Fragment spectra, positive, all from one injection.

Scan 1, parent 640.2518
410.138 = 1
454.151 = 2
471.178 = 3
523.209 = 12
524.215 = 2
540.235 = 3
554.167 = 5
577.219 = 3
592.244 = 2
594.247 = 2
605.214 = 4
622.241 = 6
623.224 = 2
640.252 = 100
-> Precursor loses NH3 to 623.224, H2O to 622.241, H2O + NH3 to 605.214, CH2O2 to 594.247. Candidate ion formulas, none certain: C35H39NNaO9+, score 0.33; C32H38N3O11+, score 0.09. It comes off at 1.9 min.

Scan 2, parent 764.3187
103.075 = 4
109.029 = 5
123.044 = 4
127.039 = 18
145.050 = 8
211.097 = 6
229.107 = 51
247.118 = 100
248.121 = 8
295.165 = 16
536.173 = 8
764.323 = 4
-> By mass alone: 127.039 C6H7O3+, 109.029 C6H5O2+. It comes off at 1.9 min.

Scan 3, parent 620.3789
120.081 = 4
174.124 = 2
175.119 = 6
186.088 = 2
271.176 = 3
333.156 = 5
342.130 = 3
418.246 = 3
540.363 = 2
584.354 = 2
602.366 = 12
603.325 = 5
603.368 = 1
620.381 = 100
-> By mass alone: 120.081 C8H10N+. Often a marker: 120.081 (phenylalanine immonium); isomers are possible. It comes off at 2.0 min.

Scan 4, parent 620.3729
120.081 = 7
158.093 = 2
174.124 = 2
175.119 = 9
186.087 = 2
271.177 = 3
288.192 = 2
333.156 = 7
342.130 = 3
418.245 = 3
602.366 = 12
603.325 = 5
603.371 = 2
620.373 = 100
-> C29H54N3O11+; most likely C29H53N3O11 as [M+H]+. No structure assigned. This scan alone may not settle the call. It comes off at 2.0 min.
Fragment ions: 120.081: C8H10N+; 158.093: C6H12N3O2+; 174.124: C7H16N3O2+; 186.087: C7H12N3O3+; 288.192: C13H26N3O4+; 333.156: C18H23NO5+•; 342.130: C16H22O8+•; 418.245: C20H36NO8+; 602.366: C29H52N3O10+ (H2O lost); 620.373: C29H54N3O11+ precursor
Possible structures for C29H53N3O11 [M+H]+ (probability): NC(N)=NCCCC(O)CC(O)CC=CC(O)CC(O)CC=CC(O)CC(O)CC(O)CC=CC(O)CC(O)CC(=O)O (in silico): 14%; none of these: 86%

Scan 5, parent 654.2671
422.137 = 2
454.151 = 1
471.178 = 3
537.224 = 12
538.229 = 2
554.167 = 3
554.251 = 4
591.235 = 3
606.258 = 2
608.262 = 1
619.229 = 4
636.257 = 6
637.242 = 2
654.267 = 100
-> Precursor loses NH3 to 637.242, H2O to 636.257, H2O + NH3 to 619.229, CH2O2 to 608.262. Candidate ion formulas, none certain: C36H41NNaO9+, score 0.31; C33H40N3O11+, score 0.11. It comes off at 2.0 min.

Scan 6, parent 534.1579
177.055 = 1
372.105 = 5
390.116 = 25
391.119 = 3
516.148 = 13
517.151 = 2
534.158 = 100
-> [M+Na]+ of C23H29NO12; a weak lead is Hygromycin A, CC(=O)C1OC(Oc2ccc(C=C(C)C(=O)NC3C(O)C(O)C4OCOC4C3O)cc2O)C(O)C1O or something close to it. Class: Organooxygen compounds. It comes off at 2.0 min.
Fragment ions: 177.055: C10H9O3+; 372.105: C17H19NNaO7+ (C6H10O5 lost); 390.116: C17H21NNaO8+ (C6H8O4 lost); 516.148: C23H27NNaO11+ (H2O lost); 534.158: C23H29NNaO12+ precursor
Possible structures for C23H29NO12 [M+Na]+ (probability): Hygromycin A, CC(=O)C1OC(Oc2ccc(C=C(C)C(=O)NC3C(O)C(O)C4OCOC4C3O)cc2O)C(O)C1O: 69%; CC(=O)C1OC(Oc2cc(C=C(C)C(=O)NC3C(O)C(O)C4OCOC4C3O)ccc2O)C(O)C1O: 4%; CC(=O)C1OC(Oc2ccc(C=C(C)C(=O)NC3C(O)C(O)C(O)C4OCOC34)cc2O)C(O)C1O: 4%; none of these: 23%

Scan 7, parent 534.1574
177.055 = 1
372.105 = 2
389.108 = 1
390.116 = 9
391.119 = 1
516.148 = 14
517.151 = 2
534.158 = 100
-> [M+Na]+ of C23H29NO12; a weak lead is Hygromycin A, CC(=O)C1OC(Oc2ccc(C=C(C)C(=O)NC3C(O)C(O)C4OCOC4C3O)cc2O)C(O)C1O or something close to it. Class: Organooxygen compounds. It comes off at 2.1 min.
Fragment ions: 177.055: C10H9O3+; 372.105: C17H19NNaO7+ (C6H10O5 lost); 390.116: C17H21NNaO8+ (C6H8O4 lost); 516.148: C23H27NNaO11+ (H2O lost); 534.158: C23H29NNaO12+ precursor
Possible structures for C23H29NO12 [M+Na]+ (probability): Hygromycin A, CC(=O)C1OC(Oc2ccc(C=C(C)C(=O)NC3C(O)C(O)C4OCOC4C3O)cc2O)C(O)C1O: 69%; CC(=O)C1OC(Oc2cc(C=C(C)C(=O)NC3C(O)C(O)C4OCOC4C3O)ccc2O)C(O)C1O: 4%; CC(=O)C1OC(Oc2ccc(C=C(C)C(=O)NC3C(O)C(O)C(O)C4OCOC34)cc2O)C(O)C1O: 4%; none of these: 23%

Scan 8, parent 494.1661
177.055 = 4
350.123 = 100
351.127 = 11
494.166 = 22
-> Best ion formula, uncertain: C23H28NO11+. This ion alone may not settle the call. It comes off at 2.1 min.
Fragment ions: 350.123: C17H20NO7+ (C6H8O4 lost); 494.166: C23H28NO11+ precursor

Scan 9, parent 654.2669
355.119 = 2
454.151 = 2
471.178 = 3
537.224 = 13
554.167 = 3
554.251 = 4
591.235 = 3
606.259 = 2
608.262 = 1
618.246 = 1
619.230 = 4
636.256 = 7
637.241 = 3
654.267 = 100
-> Precursor loses NH3 to 637.241, H2O to 636.256, H2O + NH3 to 619.230, CH2O2 to 608.262. Candidate ion formulas, none certain: C33H40N3O11+, score 0.37; C34H44N3O6S2+, score 0.10. It comes off at 2.2 min.

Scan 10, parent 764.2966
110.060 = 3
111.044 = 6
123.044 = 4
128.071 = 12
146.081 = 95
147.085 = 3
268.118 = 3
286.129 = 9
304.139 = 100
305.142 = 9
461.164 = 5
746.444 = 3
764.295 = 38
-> Best ion formula, uncertain: C33H50NO19+. Class: Organooxygen compounds. It comes off at 2.2 min.
Fragment ions: 111.044: C6H7O2+; 128.071: C6H10NO2+; 146.081: C6H12NO3+; 286.129: C13H20NO6+; 304.139: C13H22NO7+; 461.164: C20H29O12+; 764.295: C33H50NO19+ precursor

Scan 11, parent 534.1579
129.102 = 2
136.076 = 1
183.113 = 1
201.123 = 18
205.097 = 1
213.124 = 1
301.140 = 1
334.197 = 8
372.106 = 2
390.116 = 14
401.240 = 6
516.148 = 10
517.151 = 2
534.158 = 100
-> Ion formula C23H29NNaO12+; adduct and structure open. This scan alone may not settle the call. It comes off at 2.2 min.

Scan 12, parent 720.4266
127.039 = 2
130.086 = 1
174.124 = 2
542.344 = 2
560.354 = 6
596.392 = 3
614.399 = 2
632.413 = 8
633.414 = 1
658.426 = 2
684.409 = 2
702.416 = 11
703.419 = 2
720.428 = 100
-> Precursor loses H2O to 702.416. Candidate ion formulas, none certain: C34H62N3O13+, score 0.19. It comes off at 2.2 min.

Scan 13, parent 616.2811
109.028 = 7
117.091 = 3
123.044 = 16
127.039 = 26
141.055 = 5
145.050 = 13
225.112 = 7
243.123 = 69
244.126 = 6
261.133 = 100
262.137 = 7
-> Best ion formula, uncertain: C25H46NO16+. It comes off at 2.3 min.
Fragment ions: 109.028: C6H5O2+; 123.044: C7H7O2+; 127.039: C6H7O3+; 141.055: C7H9O3+; 145.050: C6H9O4+; 225.112: C12H17O4+; 243.123: C12H19O5+; 261.133: C12H21O6+

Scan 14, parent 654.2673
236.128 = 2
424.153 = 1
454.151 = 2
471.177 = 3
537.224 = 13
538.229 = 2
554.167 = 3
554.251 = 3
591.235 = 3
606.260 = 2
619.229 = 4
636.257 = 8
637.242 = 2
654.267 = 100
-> Precursor loses NH3 to 637.242, H2O to 636.257, H2O + NH3 to 619.229. Candidate ion formulas, none certain: C34H44N3O6S2+, score 0.13. It comes off at 2.3 min.

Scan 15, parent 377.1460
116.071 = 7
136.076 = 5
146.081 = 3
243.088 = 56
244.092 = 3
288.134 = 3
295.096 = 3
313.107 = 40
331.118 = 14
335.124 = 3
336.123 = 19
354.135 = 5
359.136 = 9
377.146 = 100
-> Best ion formula, uncertain: C17H21N4O6+. Class: Pteridines and derivatives. This scan alone may not settle the call. It comes off at 2.3 min.
Fragment ions: 116.071: C5H10NO2+; 136.076: C8H10NO+; 146.081: C6H12NO3+; 243.088: C12H11N4O2+ (C5H10O4 lost); 288.134: C15H18N3O3+ (C2H3NO3 lost); 313.107: C16H15N3O4+•; 331.118: C16H17N3O5+•; 335.124: C16H19N2O6+ (CH2N2 lost); 359.136: C17H19N4O5+ (H2O lost); 377.146: C17H21N4O6+ precursor

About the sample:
Species: Streptomyces sp.
MS platform: Q Exactive
Medium: ISP-2 agar
Extract: methanol
Material: culture extract
Time: 14 days
Method: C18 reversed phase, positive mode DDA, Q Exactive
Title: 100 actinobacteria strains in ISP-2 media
